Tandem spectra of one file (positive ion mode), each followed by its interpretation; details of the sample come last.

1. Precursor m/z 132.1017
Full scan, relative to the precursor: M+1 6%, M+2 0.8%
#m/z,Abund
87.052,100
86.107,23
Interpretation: Best ion formula, uncertain: C6H14NO2+. Some main peaks are unassigned, so the spectrum may be mixed. It comes off at 757 s. Energy setting: 35.

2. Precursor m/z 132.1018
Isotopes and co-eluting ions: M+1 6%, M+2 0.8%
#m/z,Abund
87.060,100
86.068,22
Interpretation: Best ion formula, uncertain: C6H14NO2+. A better scan would help confirm this. Some main peaks are unassigned, so the spectrum may be mixed. It comes off at 753 s. Energy setting: 35.

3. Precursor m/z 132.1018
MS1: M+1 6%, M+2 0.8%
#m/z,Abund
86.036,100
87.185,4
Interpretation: Composition C6H14NO2+; not identified further. A better scan would help confirm this. It comes off at 753 s. Energy setting: 35.

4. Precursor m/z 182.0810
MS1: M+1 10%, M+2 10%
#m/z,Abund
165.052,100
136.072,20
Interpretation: Best ion formula, uncertain: C9H12NO3+. It comes off at 760 s. Energy setting: 35.

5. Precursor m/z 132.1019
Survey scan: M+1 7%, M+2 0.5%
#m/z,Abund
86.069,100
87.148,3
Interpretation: Best ion formula, uncertain: C6H14NO2+. A better scan would help confirm this. Some main peaks are unassigned, so the spectrum may be mixed. It comes off at 745 s. Energy setting: 35.

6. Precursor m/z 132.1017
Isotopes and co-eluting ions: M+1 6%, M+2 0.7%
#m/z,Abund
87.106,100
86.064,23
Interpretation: Best ion formula, uncertain: C6H14NO2+. A better scan would help confirm this. Some main peaks are unassigned, so the spectrum may be mixed. It comes off at 752 s. Energy setting: 35.

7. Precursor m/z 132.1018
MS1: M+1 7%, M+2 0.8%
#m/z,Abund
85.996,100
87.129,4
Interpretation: Best ion formula, uncertain: C6H14NO2+. A better scan would help confirm this. Some main peaks are unassigned, so the spectrum may be mixed. It comes off at 755 s. Energy setting: 35.

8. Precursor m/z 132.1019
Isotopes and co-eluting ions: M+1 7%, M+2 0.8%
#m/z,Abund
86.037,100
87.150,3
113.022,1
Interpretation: Composition C6H14NO2+; not identified further. It comes off at 722 s. Energy setting: 35.

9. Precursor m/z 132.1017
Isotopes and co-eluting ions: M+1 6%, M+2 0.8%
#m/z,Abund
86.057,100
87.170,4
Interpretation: Best ion formula, uncertain: C6H14NO2+. A better scan would help confirm this. Some main peaks are unassigned, so the spectrum may be mixed. It comes off at 757 s. Energy setting: 35.

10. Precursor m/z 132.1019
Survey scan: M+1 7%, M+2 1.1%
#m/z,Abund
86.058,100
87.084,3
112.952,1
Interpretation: Composition C6H14NO2+; not identified further. Some main peaks are unassigned, so the spectrum may be mixed. It comes off at 718 s. Energy setting: 35.

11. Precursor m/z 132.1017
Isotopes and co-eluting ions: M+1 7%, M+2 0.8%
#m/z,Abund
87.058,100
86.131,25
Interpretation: Best ion formula, uncertain: C6H14NO2+. A better scan would help confirm this. Some main peaks are unassigned, so the spectrum may be mixed. It comes off at 759 s. Energy setting: 35.

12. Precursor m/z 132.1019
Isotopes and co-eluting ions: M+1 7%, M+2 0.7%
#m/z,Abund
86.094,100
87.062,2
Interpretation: Composition C6H14NO2+; not identified further. A better scan would help confirm this. It comes off at 749 s. Energy setting: 35.

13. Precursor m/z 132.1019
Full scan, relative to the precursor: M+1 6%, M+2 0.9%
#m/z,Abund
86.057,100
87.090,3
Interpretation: Best ion formula, uncertain: C6H14NO2+. A better scan would help confirm this. Some main peaks are unassigned, so the spectrum may be mixed. It comes off at 717 s. Energy setting: 35.

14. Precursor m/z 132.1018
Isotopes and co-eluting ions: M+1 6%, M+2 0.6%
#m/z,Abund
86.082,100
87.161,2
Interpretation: Best ion formula, uncertain: C6H14NO2+. A better scan would help confirm this. Some main peaks are unassigned, so the spectrum may be mixed. It comes off at 747 s. Energy setting: 35.

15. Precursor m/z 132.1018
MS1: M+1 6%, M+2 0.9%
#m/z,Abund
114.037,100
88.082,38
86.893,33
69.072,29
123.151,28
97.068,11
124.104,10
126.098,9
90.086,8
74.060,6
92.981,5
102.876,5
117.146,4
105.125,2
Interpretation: Best ion formula, uncertain: C6H14NO2+. Some main peaks are unassigned, so the spectrum may be mixed. It comes off at 709 s. Energy setting: 35.

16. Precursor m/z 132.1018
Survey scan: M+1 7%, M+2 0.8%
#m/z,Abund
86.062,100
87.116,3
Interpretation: Composition C6H14NO2+; not identified further. A better scan would help confirm this. Some main peaks are unassigned, so the spectrum may be mixed. It comes off at 760 s. Energy setting: 35.

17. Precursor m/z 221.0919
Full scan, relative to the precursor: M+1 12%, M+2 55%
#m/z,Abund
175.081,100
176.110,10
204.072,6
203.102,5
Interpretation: Best ion formula, uncertain: C11H13N2O3+. A better scan would help confirm this. Some main peaks are unassigned, so the spectrum may be mixed. It comes off at 740 s. Energy setting: 35.

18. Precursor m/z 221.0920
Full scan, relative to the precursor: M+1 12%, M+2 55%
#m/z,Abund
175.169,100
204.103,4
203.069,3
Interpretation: Best ion formula, uncertain: C11H13N2O3+. A better scan would help confirm this. Some main peaks are unassigned, so the spectrum may be mixed. It comes off at 733 s. Energy setting: 35.

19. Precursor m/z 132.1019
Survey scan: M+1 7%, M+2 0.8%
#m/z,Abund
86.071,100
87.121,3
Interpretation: Best ion formula, uncertain: C6H14NO2+. A better scan would help confirm this. Some main peaks are unassigned, so the spectrum may be mixed. It comes off at 744 s. Energy setting: 35.

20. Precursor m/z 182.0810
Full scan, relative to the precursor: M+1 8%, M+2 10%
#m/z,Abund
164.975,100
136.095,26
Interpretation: Composition C9H12NO3+; not identified further. A better scan would help confirm this. Some main peaks are unassigned, so the spectrum may be mixed. It comes off at 757 s. Energy setting: 35.

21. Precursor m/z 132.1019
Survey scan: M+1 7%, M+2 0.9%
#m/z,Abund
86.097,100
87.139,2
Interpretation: Composition C6H14NO2+; not identified further. A better scan would help confirm this. It comes off at 720 s. Energy setting: 35.
Possible structures for C6H13NO2 [M+H]+ (probability): Isoleucine, CCC(C)C(N)C(=O)O (0.23); Leucine, CC(C)CC(N)C(=O)O (0.06); not listed (0.71)
Assigned peaks: 86.097 C5H12N+

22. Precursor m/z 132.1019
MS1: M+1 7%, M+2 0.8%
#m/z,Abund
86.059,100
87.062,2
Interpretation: Best ion formula, uncertain: C6H14NO2+. A better scan would help confirm this. It comes off at 713 s. Energy setting: 35.
Assigned peaks: 86.059 C4H8NO+

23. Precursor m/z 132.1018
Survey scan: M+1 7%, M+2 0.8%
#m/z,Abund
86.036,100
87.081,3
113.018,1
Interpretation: Best ion formula, uncertain: C6H14NO2+. It comes off at 715 s. Energy setting: 35.

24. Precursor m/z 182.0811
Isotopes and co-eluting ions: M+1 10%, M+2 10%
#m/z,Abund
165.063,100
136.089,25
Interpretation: Composition C9H12NO3+; not identified further. Some main peaks are unassigned, so the spectrum may be mixed. It comes off at 759 s. Energy setting: 35.

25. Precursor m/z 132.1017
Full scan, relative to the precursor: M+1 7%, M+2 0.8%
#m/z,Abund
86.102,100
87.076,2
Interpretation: Composition C6H14NO2+; not identified further. A better scan would help confirm this. Some main peaks are unassigned, so the spectrum may be mixed. It comes off at 758 s. Energy setting: 35.

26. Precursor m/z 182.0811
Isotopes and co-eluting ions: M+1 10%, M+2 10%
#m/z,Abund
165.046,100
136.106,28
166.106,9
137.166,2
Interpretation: Composition C9H12NO3+; not identified further. A better scan would help confirm this. Some main peaks are unassigned, so the spectrum may be mixed. It comes off at 762 s. Energy setting: 35.

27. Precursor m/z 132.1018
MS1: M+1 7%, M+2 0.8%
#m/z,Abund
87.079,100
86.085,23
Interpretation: Best ion formula, uncertain: C6H14NO2+. A better scan would help confirm this. It comes off at 755 s. Energy setting: 35.
Assigned peaks: 87.079 C5H11O+

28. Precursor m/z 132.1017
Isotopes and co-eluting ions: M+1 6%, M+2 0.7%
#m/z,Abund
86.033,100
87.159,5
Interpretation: Composition C6H14NO2+; not identified further. A better scan would help confirm this. Some main peaks are unassigned, so the spectrum may be mixed. It comes off at 751 s. Energy setting: 35.

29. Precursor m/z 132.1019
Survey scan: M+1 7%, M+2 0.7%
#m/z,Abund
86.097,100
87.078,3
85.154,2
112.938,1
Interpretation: Composition C6H14NO2+; not identified further. It comes off at 728 s. Energy setting: 35.
Possible structures for C6H13NO2 [M+H]+ (probability): Isoleucine, CCC(C)C(N)C(=O)O (0.26); Leucine, CC(C)CC(N)C(=O)O (0.06); not listed (0.68)
Assigned peaks: 86.097 C5H12N+

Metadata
Listed for the study as a whole: Physcomitrium patens, blank sample
Acquired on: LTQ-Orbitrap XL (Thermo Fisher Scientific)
Sample: organism: Physcomitrium patens; treatment: 18O treatment; strain: Gransden; tissue: gametophore
Dataset: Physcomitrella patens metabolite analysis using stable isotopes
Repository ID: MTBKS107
